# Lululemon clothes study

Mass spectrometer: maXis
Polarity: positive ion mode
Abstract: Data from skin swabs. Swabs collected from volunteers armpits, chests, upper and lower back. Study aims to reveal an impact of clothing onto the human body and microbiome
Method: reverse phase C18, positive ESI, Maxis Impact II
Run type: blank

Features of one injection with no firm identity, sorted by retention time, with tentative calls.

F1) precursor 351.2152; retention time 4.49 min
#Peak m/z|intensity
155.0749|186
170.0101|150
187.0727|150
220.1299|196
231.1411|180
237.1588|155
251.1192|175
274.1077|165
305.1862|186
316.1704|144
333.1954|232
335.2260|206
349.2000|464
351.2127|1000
Best ion formula, uncertain: C20H31O5+. This scan alone may not settle the call. Much of the strong signal is not assigned to this ion.

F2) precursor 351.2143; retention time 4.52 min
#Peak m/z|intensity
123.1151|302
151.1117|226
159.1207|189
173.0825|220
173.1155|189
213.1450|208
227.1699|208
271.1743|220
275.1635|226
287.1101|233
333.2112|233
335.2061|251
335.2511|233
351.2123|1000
Best ion formula, uncertain: C20H31O5+. This scan alone may not settle the call. Much of the strong signal is not assigned to this ion.

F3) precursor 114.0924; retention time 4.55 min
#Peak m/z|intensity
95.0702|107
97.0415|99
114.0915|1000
Composition C6H12NO+; not identified further. This scan alone may not settle the call.

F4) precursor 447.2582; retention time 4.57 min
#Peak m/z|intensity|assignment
125.0962|532|C8H13O+
185.0487|197|
189.1115|246|C9H17O4+
227.1267|635|C12H19O4+
231.1341|202|
241.1434|537|C13H21O4+
245.1400|646|C12H21O5+
246.1473|236|
259.1563|310|C13H23O5+
411.2400|310|C22H35O7+ (loss of 2 H2O)
412.2397|296|
429.2475|1000|C22H37O8+ (loss of H2O)
430.2526|507|
445.2953|192|
Best ion formula, uncertain: C22H39O9+.

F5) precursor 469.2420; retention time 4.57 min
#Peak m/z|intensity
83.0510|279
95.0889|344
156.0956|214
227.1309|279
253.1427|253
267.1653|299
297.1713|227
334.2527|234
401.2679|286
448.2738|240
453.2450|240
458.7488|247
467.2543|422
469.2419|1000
Composition C22H38NaO9+; not identified further. This ion alone may not settle the call.

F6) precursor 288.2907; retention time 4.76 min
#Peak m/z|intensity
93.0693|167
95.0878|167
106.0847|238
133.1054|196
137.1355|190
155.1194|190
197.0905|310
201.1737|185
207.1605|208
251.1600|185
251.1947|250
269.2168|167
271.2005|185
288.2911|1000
Best ion formula, uncertain: C17H38NO2+. This scan alone may not settle the call. Much of the strong signal is not assigned to this ion.

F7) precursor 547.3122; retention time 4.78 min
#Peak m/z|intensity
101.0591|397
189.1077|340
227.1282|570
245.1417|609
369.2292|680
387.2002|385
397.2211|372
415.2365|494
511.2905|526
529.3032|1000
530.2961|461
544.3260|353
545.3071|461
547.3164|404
Losses from the precursor: H2O to 529.3032, 2 H2O to 511.2905. Formula candidates: C33H43N2O5+ (87% of fragment height). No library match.

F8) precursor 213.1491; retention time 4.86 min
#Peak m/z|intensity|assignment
107.0881|76|
109.1003|192|C8H13+
110.1058|53|
121.0601|63|
121.1039|82|
125.0961|110|C8H13O+ (loss of C4H8O2)
139.0752|114|C8H11O2+ (loss of C4H10O)
149.1330|145|C11H17+ (loss of CH2O2 + H2O)
151.1494|237|C11H19+ (loss of CH2O3)
167.1455|220|
177.1303|67|
195.1386|1000|C12H19O2+ (loss of H2O)
196.1443|135|
207.1206|82|
Ion C12H21O3+, likely [M+H]+ of C12H20O3; structure open. This scan alone may not settle the call. (p = 0.81)

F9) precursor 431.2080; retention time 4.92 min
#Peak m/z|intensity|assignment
107.0860|47|C8H11+
111.0458|130|C6H7O2+
129.0533|78|C6H9O3+
133.0653|938|C9H9O+
134.0677|67|
151.0762|68|C9H11O2+
267.1622|43|C15H23O4+
271.1908|56|
279.1272|105|
297.1325|1000|C15H21O6+
298.1354|167|
395.2433|54|
396.2733|46|
429.2218|52|
Ion C24H31O7+, likely [M+H]+ of C24H30O7; structure open. This scan alone may not settle the call. (p = 0.90)

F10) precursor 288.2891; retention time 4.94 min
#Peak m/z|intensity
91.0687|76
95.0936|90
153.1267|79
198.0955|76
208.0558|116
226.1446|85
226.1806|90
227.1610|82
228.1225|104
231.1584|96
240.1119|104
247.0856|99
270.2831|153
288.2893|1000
Best ion formula, uncertain: C17H38NO2+. This scan alone may not settle the call.

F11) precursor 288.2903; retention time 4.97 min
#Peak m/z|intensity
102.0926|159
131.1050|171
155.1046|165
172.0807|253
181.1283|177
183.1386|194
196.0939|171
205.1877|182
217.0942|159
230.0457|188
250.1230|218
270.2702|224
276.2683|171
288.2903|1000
Best ion formula, uncertain: C17H38NO2+. Much of the strong signal is not assigned to this ion.

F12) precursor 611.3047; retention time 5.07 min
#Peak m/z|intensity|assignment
99.0510|137|
212.1752|130|
227.1240|117|C10H20NaO4+
245.0654|127|
255.1781|120|
268.1626|127|
269.1345|120|
423.1964|130|C20H32NaO8+
435.3071|117|
437.2135|133|
495.3137|130|
609.3340|167|
609.3621|173|
611.3036|1000|C29H48NaO12+ precursor
Composition C29H48NaO12+; not identified further. Likely class: Glycerolipids. This ion alone may not settle the call. (p = 0.97)

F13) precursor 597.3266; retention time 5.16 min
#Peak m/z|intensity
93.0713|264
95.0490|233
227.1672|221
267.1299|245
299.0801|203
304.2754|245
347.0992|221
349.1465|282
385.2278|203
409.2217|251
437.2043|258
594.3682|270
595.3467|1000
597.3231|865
Composition C29H50NaO11+; not identified further. This ion alone may not settle the call.

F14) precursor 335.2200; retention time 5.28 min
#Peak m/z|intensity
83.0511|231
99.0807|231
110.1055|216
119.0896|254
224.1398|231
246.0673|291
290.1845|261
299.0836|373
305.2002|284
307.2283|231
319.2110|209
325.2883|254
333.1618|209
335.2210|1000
Best ion formula, uncertain: C18H32NaO4+. This ion alone may not settle the call.

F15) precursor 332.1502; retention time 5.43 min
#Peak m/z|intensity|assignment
105.0356|101|
149.0603|1000|C9H9O2+
149.1071|31|
150.0647|153|
315.1272|52|
Ion C18H22NO5+, likely [M+NH4]+ of C18H18O5; structure open. This scan alone may not settle the call. (p = 0.71).
Candidates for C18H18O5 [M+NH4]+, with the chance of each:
  Diethylene glycol dibenzoate, O=C(OCCOCCOC(=O)c1ccccc1)c1ccccc1 0.32
  none of these 0.68

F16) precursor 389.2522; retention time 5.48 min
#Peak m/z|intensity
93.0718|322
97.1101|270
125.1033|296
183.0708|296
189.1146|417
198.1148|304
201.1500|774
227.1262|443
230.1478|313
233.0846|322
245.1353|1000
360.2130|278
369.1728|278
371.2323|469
Composition C20H37O7+; not identified further. This scan alone may not settle the call. Much of the strong signal is not assigned to this ion.

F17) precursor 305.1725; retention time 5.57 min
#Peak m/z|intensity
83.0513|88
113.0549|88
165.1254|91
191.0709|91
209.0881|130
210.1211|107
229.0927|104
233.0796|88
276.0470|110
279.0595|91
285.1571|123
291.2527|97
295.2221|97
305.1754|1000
Composition C16H26NaO4+; not identified further. This ion alone may not settle the call.

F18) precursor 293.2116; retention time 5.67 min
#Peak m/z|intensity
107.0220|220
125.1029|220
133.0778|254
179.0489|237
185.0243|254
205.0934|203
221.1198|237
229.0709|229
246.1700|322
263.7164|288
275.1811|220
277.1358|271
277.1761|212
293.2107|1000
Best ion formula, uncertain: C18H29O3+. This scan alone may not settle the call. Much of the strong signal is not assigned to this ion.

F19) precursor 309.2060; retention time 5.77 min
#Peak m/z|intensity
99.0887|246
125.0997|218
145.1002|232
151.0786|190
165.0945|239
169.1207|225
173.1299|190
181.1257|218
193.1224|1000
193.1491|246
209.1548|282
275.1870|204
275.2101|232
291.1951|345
Best ion formula, uncertain: C18H29O4+. Much of the strong signal is not assigned to this ion.

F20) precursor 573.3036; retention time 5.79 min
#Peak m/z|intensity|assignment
155.0139|188|
205.1622|139|
211.1411|151|
243.1242|224|C12H19O5+
313.2740|1000|C19H37O3+
314.2793|188|
317.0601|151|C9H18O10P+
443.2294|167|C22H35O9+
515.2697|143|
537.2766|204|C25H46O10P+ (loss of 2 H2O)
537.3060|155|
555.1790|147|
555.2980|253|C25H48O11P+ (loss of H2O)
573.3099|143|C25H50O12P+ precursor
Tentatively the lipid LPI 16:0 (C25H49O12P, [M+H]+). (p = 0.57)

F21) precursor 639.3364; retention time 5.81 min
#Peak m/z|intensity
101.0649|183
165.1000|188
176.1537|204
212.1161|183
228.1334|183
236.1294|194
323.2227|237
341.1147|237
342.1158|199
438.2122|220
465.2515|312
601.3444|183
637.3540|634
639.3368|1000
No formula scored well. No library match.

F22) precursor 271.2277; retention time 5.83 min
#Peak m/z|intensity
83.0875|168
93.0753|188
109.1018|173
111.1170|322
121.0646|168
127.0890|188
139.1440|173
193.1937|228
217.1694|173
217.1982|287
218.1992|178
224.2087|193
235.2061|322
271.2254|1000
Best ion formula, uncertain: C16H31O3+.

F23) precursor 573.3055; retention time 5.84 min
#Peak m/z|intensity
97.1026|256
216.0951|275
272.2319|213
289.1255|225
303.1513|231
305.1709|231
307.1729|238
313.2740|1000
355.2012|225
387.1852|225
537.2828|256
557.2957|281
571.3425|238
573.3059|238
Losses from the precursor: 2 H2O to 537.2828. By mass alone: 97.1026 C7H13+. No formula scored well. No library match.

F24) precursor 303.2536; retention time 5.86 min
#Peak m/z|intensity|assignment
95.0858|511|C7H11+
121.1038|247|
129.0907|237|C7H13O2+
137.1322|256|C10H17+
193.1963|265|C14H25+
203.1811|1000|C15H23+
204.1813|269|
211.2073|406|C14H27O+ (loss of C3H8O3)
221.1902|616|C15H25O+ (loss of C2H10O3)
222.1913|297|
239.2036|963|C15H27O2+ (loss of C2H8O2)
257.2142|260|C15H29O3+ (loss of C2H6O)
267.2281|205|
285.2500|311|
Best ion formula, uncertain: C17H35O4+. (p = 0.59)

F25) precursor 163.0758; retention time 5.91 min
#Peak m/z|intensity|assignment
94.0671|186|
105.0353|866|C7H5O+ (loss of C3H6O)
105.0657|134|
106.0334|221|
121.1038|145|
126.1028|128|
163.0747|1000|C10H11O2+ precursor
Best ion formula, uncertain: C10H11O2+. Possibly formed in the source. (p = 0.58)

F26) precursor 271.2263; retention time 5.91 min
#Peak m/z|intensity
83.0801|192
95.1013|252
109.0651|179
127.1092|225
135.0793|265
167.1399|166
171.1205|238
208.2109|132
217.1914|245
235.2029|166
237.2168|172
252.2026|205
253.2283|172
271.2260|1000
Best ion formula, uncertain: C16H31O3+. This scan alone may not settle the call. Much of the strong signal is not assigned to this ion.

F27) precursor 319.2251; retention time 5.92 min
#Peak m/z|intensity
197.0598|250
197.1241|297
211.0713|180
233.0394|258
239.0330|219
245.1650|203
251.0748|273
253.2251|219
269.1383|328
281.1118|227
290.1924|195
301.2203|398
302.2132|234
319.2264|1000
Best ion formula, uncertain: C20H31O3+. This scan alone may not settle the call. Much of the strong signal is not assigned to this ion.

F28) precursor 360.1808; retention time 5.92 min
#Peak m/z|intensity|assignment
105.0346|160|C7H5O+
106.0375|77|
158.9876|34|
163.0764|1000|C10H11O2+
164.0803|143|
165.0753|36|
179.0889|35|
186.1204|39|
202.1069|49|C9H16NO4+
231.1341|35|
247.0144|36|
341.2982|39|
343.1525|34|
345.2092|35|
Composition C20H26NO5+; not identified further. This scan alone may not settle the call. (p = 0.91)

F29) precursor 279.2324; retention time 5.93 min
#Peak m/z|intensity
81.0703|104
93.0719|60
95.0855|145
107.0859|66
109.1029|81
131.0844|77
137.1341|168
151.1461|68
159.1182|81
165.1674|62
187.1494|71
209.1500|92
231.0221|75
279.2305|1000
Composition C18H31O2+; not identified further.
